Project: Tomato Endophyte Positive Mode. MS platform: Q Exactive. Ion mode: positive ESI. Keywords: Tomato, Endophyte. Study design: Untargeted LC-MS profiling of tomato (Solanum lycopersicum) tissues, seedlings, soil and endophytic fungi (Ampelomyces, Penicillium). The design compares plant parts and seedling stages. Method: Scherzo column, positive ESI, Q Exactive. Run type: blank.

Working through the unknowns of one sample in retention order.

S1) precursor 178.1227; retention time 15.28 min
(91.0544, 41%) C7H7+
(119.0493, 77%) C8H7O+
(178.1229, 100%) C11H16NO+ (precursor)
Annotation: The ion is C11H16NO+.
Candidates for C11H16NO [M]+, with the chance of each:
- 0.28 trimethyl(phenacyl)azanium, C[N+](C)(C)CC(=O)c1ccccc1
- 0.18 (2-formylphenyl)methyl-trimethylazanium, C[N+](C)(C)Cc1ccccc1C=O
- 0.13 [(E)-2-(4-hydroxyphenyl)ethenyl]-trimethylazanium, C[N+](C)(C)C=Cc1ccc(O)cc1
- 0.05 trimethyl-(4-methylbenzoyl)azanium, Cc1ccc(C(=O)[N+](C)(C)C)cc1
- 0.36 none of these

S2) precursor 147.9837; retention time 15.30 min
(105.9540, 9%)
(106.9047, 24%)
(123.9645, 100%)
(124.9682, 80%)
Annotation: Likely inorganic or metal-containing ion.

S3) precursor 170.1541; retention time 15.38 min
(111.1169, 13%) C8H15+
(128.1435, 100%) C8H18N+
(170.1543, 42%) C10H20NO+ (precursor)
Annotation: Ion C10H20NO+, likely [M+H]+ of C10H19NO; structure open.

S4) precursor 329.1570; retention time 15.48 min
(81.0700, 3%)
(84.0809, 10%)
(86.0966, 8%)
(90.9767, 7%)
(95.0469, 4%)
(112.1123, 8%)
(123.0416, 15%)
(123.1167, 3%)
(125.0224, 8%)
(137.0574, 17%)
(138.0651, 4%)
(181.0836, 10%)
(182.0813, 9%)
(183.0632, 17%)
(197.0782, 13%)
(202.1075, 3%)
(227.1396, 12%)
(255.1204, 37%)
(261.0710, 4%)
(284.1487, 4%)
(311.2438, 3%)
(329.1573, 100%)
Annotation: Fragments with one fitting formula: 123.1167 C9H15+, 112.1123 C7H14N+, 86.0966 C5H12N+, 84.0809 C5H10N+, 81.0700 C6H9+. Commonly read as 86.0966 (leucine or isoleucine immonium), 84.0809 (lysine or pipecolate immonium), though other structures fit.

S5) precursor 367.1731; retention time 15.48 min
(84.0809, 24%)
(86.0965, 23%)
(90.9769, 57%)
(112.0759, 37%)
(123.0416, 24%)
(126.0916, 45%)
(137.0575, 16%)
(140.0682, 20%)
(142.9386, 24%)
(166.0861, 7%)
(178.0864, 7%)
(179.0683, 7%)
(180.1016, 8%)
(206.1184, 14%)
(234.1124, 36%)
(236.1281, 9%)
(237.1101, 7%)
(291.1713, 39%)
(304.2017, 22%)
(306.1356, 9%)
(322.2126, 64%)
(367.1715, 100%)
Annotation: Fragments with one fitting formula: 126.0916 C7H12NO+, 112.0759 C6H10NO+, 86.0965 C5H12N+, 84.0809 C5H10N+. Commonly read as 86.0965 (leucine or isoleucine immonium), 84.0809 (lysine or pipecolate immonium), though other structures fit.

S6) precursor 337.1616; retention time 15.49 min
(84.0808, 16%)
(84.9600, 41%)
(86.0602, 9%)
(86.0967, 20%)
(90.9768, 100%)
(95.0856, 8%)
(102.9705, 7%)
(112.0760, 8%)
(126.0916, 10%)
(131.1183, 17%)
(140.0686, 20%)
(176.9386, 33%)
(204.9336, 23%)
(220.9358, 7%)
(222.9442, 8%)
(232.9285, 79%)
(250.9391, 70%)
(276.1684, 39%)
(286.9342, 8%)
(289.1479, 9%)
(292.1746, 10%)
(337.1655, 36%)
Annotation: Fragments with one fitting formula: 131.1183 C6H15N2O+, 126.0916 C7H12NO+, 112.0760 C6H10NO+, 95.0856 C7H11+, 86.0967 C5H12N+, 86.0602 C4H8NO+, 84.0808 C5H10N+. Commonly read as 86.0967 (leucine or isoleucine immonium), 84.0808 (lysine or pipecolate immonium), though other structures fit.

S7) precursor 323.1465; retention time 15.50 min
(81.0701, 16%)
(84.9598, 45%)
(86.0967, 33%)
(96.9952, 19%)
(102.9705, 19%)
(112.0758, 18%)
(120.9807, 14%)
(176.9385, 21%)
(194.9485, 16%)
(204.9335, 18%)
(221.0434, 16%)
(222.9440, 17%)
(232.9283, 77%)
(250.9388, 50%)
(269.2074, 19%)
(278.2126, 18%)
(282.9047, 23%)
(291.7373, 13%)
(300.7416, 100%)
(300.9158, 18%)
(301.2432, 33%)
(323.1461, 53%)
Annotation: Fragments with one fitting formula: 112.0758 C6H10NO+, 86.0967 C5H12N+, 81.0701 C6H9+. Commonly read as 86.0967 (leucine or isoleucine immonium), though other structures fit.

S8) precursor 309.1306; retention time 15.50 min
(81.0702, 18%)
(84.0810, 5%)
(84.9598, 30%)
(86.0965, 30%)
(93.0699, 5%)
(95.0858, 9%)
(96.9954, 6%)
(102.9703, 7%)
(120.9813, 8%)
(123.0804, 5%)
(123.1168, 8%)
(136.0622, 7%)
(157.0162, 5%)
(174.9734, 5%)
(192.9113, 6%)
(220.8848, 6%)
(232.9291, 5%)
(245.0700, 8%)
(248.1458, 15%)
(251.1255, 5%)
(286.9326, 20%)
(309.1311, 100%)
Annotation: Tentative composition C11H21N2O8+. The call may need more than this one scan.

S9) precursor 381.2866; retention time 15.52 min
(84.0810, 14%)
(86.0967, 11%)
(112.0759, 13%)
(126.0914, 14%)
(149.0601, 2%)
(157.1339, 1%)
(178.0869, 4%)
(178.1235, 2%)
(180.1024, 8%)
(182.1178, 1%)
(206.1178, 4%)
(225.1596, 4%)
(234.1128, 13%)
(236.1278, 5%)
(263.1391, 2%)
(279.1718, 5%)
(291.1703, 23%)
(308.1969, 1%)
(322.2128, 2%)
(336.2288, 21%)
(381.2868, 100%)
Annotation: Mass differences fit C2H7N to 336.2288. Fragments with one fitting formula: 112.0759 C6H10NO+, 86.0967 C5H12N+, 84.0810 C5H10N+. Commonly read as 86.0967 (leucine or isoleucine immonium), 84.0810 (lysine or pipecolate immonium), though other structures fit. Ranked ion formulas (unconfirmed): C20H37N4O3+ (80% of fragment height).

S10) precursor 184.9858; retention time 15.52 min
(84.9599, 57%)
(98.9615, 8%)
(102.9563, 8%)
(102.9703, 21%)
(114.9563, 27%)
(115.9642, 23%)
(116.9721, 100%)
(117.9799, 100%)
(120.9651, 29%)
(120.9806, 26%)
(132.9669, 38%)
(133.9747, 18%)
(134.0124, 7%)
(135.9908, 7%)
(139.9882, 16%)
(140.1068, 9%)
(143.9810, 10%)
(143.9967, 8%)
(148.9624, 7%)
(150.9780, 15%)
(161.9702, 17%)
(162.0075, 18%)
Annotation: Likely inorganic or metal-containing ion.

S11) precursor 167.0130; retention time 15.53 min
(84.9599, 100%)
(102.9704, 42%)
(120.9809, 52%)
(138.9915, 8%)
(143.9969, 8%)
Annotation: Likely inorganic or metal-containing ion.

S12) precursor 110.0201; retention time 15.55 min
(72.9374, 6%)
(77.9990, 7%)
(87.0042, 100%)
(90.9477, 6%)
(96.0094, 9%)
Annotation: Probably not a sample metabolite as such: magnesium adduct ion, MgC2H4N3O+.

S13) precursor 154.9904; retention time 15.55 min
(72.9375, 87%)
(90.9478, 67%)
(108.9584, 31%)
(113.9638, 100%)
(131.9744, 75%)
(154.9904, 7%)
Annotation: Likely inorganic or metal-containing ion.

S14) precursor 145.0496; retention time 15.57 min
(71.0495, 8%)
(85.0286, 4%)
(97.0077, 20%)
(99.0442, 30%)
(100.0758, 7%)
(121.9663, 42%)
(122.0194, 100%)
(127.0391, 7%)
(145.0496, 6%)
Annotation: The ion is C6H9O4+. Much of the strong signal is not assigned to this ion.

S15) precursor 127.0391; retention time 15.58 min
(71.0495, 11%) C4H7O+
(81.0338, 11%) C5H5O+
(81.0702, 3%)
(83.0129, 1%) C4H3O2+
(83.0494, 1%) C5H7O+
(84.9599, 11%)
(85.0287, 3%) C4H5O2+
(85.9633, 4%)
(99.0442, 13%) C5H7O2+
(102.9704, 5%)
(103.9561, 2%)
(103.9739, 3%)
(109.0286, 11%) C6H5O2+
(109.0651, 2%)
(110.0238, 3%)
(116.9720, 4%)
(118.9434, 1%)
(120.0238, 1%)
(120.9810, 5%)
(121.9667, 2%)
(121.9842, 2%)
(127.0392, 100%) C6H7O3+ (precursor)
Annotation: The ion is C6H7O3+. This scan alone may not settle the call.
